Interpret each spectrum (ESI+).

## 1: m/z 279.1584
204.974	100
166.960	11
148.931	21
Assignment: Tentative composition C16H23O4+. Some main peaks are unassigned, so the spectrum may be mixed. Retention 704 s.

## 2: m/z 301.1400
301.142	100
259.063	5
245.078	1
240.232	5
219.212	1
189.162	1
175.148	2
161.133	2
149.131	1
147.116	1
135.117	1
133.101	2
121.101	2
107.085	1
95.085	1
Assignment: Likely formula C16H22O4 ([M+Na]+, ion C16H22NaO4+). A better scan would help confirm this. Estimated probability 0.72. Retention 721 s.
Annotated peaks: 95.085 C7H11+; 107.085 C8H11+; 121.101 C9H13+; 133.101 C10H13+; 135.117 C10H15+; 147.116 C11H15+; 149.131 C11H17+; 161.133 C12H17+; 175.148 C13H19+; 245.078 C12H14NaO4+ (C4H8 lost); 301.142 C16H22NaO4+ precursor
Candidates for C16H22O4 [M+Na]+, with the chance of each: Diisobutyl phthalate, CC(C)COC(=O)c1ccccc1C(=O)OCC(C)C, p=18%; Dibutyl terephthalate, CCCCOC(=O)c1ccc(C(=O)OCCCC)cc1, p=7%; something else, p=75%

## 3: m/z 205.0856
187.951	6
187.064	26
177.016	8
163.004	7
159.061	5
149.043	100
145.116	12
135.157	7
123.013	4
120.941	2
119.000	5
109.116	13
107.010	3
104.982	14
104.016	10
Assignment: Tentative composition C12H13O3+. A better scan would help confirm this. Some main peaks are unassigned, so the spectrum may be mixed. Retention 770 s.

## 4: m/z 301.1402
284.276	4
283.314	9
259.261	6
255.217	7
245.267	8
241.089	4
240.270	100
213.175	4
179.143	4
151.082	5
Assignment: The ion is C16H22NaO4+. Another ion of the same compound would help confirm this. Retention 792 s.

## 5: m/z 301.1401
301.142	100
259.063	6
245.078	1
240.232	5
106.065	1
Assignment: Tentative composition C16H22NaO4+. Retention 704 s.

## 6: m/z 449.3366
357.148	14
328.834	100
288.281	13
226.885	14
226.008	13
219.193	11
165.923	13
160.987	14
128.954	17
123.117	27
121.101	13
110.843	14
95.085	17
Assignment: Tentative composition C26H45N2O4+. A better scan would help confirm this. Retention 789 s.

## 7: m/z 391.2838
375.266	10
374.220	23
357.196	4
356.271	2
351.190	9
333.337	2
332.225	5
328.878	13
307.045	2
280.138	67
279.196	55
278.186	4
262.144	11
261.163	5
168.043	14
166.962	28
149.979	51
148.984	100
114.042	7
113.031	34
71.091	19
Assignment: Tentative composition C24H39O4+. Some main peaks are unassigned, so the spectrum may be mixed. Retention 787 s.

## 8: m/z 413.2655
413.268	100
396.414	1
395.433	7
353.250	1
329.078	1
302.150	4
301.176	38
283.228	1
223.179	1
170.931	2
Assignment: Tentative composition C24H38NaO4+. Retention 755 s.

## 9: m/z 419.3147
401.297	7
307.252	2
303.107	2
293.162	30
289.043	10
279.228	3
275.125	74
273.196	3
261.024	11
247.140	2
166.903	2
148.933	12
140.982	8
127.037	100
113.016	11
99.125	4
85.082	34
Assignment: The ion is C26H43O4+. A better scan would help confirm this. Some main peaks are unassigned, so the spectrum may be mixed. Retention 793 s.

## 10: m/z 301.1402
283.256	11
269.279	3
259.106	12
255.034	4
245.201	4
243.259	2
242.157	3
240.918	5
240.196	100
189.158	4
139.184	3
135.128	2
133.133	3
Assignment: Tentative composition C16H22NaO4+. A better scan would help confirm this. Retention 730 s.

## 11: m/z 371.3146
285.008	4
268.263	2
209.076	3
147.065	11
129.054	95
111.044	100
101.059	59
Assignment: Likely Di(2-ethylhexyl) adipate, CCCCC(CC)COC(=O)CCCCC(=O)OCC(CC)CCCC (C22H42O4, [M+H]+). Likely class: Fatty Acyls. Estimated probability 0.76. Retention 714 s.
Annotated peaks: 101.059 C5H9O2+; 111.044 C6H7O2+; 129.054 C6H9O3+; 147.065 C6H11O4+
Candidates for C22H42O4 [M+H]+, with the chance of each: Di(2-ethylhexyl) adipate, CCCCC(CC)COC(=O)CCCCC(=O)OCC(CC)CCCC, p=76%; Dioctyl adipate, CCCCCCCCOC(=O)CCCCC(=O)OCCCCCCCC, p=7%; something else, p=17%

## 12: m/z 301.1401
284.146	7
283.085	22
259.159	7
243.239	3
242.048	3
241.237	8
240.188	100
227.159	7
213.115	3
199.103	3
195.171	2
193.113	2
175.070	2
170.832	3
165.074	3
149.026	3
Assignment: The ion is C16H22NaO4+. Another ion of the same compound would help confirm this. Retention 774 s.

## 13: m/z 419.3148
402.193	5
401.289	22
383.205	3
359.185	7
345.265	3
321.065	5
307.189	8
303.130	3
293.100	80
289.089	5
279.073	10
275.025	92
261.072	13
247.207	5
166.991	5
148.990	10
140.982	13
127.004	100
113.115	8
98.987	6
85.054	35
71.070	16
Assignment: The ion is C26H43O4+. A better scan would help confirm this. Some main peaks are unassigned, so the spectrum may be mixed. Retention 779 s.

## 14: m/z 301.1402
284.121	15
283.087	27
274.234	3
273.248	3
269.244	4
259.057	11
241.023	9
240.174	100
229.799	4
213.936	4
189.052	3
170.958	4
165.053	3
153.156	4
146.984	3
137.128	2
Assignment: The ion is C16H22NaO4+. A better scan would help confirm this. Retention 756 s.

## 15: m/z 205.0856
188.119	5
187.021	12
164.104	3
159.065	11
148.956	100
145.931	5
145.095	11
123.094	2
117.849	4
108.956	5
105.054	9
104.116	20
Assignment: Tentative composition C12H13O3+. A better scan would help confirm this. Some main peaks are unassigned, so the spectrum may be mixed. Retention 778 s.

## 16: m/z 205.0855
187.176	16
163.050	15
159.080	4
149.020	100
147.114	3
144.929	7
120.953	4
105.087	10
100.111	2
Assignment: Tentative composition C12H13O3+. A better scan would help confirm this. Some main peaks are unassigned, so the spectrum may be mixed. Retention 792 s.

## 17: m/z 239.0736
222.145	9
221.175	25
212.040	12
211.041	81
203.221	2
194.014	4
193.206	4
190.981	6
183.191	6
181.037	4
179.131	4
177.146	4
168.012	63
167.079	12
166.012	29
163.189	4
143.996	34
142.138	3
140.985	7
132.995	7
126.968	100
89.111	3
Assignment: The ion is C10H9F2N4O+. A better scan would help confirm this. Some main peaks are unassigned, so the spectrum may be mixed. Retention 736 s.

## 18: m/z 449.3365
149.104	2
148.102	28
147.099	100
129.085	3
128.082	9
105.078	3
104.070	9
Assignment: Tentative composition C26H45N2O4+. A better scan would help confirm this. Some main peaks are unassigned, so the spectrum may be mixed. Retention 707 s.

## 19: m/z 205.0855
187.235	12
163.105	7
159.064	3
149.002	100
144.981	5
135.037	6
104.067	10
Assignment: Tentative composition C12H13O3+. A better scan would help confirm this. Some main peaks are unassigned, so the spectrum may be mixed. Retention 762 s.

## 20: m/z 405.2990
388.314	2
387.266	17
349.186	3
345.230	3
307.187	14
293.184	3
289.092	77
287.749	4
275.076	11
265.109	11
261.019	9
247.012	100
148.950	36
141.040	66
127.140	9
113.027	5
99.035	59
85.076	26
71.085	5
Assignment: Fragments with one fitting formula: 85.076 C4H9N2+, 71.085 C5H11+. Retention 750 s.

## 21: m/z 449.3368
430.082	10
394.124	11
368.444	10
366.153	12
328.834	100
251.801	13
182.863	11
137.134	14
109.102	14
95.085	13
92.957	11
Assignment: Fragments with one fitting formula: 109.102 C8H13+, 95.085 C7H11+. Retention 734 s.

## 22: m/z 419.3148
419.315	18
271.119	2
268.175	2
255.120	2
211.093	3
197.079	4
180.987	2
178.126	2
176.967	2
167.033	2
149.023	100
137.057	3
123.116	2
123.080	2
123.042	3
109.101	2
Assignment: [M+H]+ of C26H42O4; a weak lead is Diisononyl phthalate, CC(C)CCCCCCOC(=O)c1ccccc1C(=O)OCCCCCCC(C)C or something close to it. Likely class: Benzene and substituted derivatives. Estimated probability 0.61. Retention 779 s.
Annotated peaks: 149.023 C8H5O3+; 419.315 C26H43O4+ precursor
Candidates for C26H42O4 [M+H]+, with the chance of each: Diisononyl phthalate, CC(C)CCCCCCOC(=O)c1ccccc1C(=O)OCCCCCCC(C)C, p=61%; Octyl decyl phthalate, CCCCCCCCCCOC(=O)c1ccccc1C(=O)OCCCCCCCC, p=3%; Dinonyl phthalate, CCCCCCCCCOC(=O)c1ccccc1C(=O)OCCCCCCCCC, p=3%; something else, p=33%

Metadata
Sample origin: Homo sapiens
Acquired on: LTQ Velos ETD
Method: lipidomics LC-MS/MS positive mode
Material: cerebrospinal fluid
Clinical group: undiagnosed disease patient or family member
Data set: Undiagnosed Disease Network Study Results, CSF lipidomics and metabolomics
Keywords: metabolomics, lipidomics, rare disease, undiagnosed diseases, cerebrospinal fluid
